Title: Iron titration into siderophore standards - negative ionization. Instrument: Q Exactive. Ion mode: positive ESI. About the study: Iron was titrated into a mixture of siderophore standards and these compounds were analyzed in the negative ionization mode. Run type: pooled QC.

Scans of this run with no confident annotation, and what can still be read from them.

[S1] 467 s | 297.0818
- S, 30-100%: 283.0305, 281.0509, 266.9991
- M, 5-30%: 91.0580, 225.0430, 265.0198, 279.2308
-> Probably not a sample metabolite as such: iron adduct ion, FeC10H25O4S+.

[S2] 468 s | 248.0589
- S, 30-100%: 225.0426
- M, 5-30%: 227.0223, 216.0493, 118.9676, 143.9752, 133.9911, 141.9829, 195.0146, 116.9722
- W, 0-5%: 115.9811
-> Likely siloxane background ion.

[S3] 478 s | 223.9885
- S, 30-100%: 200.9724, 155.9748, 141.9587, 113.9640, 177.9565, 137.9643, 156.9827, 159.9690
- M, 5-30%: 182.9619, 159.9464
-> Likely inorganic or metal-containing ion.

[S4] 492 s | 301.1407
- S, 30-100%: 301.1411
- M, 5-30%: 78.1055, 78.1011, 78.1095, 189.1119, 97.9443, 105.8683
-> Best ion formula, uncertain: C16H22NaO4+.

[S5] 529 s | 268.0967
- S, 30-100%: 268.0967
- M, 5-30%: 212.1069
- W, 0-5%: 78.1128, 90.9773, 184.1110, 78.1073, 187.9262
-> The ion is C16H14NO3+. A better scan would help confirm this.
Annotated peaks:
- m/z 268.0967 C16H14NO3+ precursor
- m/z 212.1069 C14H14NO+ (loss of C2O2)
Structure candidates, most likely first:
- Coumarin 343, O=C(O)c1cc2cc3c4c(c2oc1=O)CCCN4CCC3 as [M+H-H2O]+, p=0.30
- 1-(4-methoxyphenyl)-4-phenylazetidine-2,3-dione, COc1ccc(N2C(=O)C(=O)C2c2ccccc2)cc1 as [M+H]+, p=0.03
- not listed, p=0.67

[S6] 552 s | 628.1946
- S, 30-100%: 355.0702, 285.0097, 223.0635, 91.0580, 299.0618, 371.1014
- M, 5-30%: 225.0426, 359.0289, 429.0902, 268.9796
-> Likely siloxane background ion.

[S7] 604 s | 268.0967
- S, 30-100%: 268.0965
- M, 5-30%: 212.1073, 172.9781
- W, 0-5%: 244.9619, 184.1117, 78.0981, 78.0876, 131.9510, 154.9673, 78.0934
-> Best ion formula, uncertain: C16H14NO3+. A better scan would help confirm this.

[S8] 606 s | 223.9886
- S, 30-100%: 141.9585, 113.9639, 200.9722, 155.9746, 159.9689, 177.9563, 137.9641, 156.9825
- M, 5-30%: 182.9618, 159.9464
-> Likely inorganic or metal-containing ion.

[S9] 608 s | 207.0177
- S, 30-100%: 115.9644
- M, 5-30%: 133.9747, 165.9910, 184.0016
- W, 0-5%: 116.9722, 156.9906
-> Likely inorganic or metal-containing ion.

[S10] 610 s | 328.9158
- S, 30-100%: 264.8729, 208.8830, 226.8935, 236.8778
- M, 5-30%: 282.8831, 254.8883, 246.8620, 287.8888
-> Likely inorganic or metal-containing ion.

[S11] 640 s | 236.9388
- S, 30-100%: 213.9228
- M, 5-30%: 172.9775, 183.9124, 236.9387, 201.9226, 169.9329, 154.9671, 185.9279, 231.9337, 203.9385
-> Likely inorganic or metal-containing ion.

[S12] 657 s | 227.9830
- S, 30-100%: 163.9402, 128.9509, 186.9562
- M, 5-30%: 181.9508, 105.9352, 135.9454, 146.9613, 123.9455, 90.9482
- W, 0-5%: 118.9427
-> Likely inorganic or metal-containing ion.

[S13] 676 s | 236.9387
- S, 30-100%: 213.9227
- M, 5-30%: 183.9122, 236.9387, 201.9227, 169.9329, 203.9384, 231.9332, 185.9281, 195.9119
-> Likely inorganic or metal-containing ion.

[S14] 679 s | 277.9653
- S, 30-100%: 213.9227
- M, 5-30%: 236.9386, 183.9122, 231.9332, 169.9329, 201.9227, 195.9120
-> Likely inorganic or metal-containing ion.

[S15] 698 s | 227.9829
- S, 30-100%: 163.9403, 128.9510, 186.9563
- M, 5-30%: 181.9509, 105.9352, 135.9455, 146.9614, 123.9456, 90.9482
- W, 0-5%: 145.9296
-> Likely inorganic or metal-containing ion.

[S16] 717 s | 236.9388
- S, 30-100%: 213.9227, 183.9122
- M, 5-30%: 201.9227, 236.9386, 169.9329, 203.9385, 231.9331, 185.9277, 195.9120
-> Likely inorganic or metal-containing ion.

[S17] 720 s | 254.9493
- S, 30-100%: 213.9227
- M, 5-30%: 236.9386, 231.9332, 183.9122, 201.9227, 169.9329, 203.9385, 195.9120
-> Likely inorganic or metal-containing ion.
